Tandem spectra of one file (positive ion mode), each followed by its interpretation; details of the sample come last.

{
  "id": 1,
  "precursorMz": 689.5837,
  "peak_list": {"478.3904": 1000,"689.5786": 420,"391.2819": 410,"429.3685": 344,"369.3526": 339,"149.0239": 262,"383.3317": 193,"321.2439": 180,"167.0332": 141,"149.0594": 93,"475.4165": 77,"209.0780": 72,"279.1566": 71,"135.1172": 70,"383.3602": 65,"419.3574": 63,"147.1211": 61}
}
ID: Tentative formulas, best first: C42H77N2O5+ 0.13. Small ions: 135.1172 C10H15+. Eluted at 577 s.

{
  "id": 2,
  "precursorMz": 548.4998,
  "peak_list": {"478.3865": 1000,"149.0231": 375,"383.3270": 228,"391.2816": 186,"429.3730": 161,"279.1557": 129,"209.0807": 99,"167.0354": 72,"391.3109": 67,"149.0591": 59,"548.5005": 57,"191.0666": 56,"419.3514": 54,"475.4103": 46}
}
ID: Best ion formula, uncertain: C35H66NO3+. This scan alone may not settle the call. Much of the strong signal is not assigned to this ion. Eluted at 577 s.

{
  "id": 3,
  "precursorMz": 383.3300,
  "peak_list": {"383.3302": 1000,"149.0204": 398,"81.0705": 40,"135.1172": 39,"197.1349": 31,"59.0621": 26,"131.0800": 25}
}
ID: Small ions: 135.1172 C10H15+, 81.0705 C6H9+. Eluted at 576 s.

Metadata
Organism: Homo sapiens
Run details: material: plasma
Project: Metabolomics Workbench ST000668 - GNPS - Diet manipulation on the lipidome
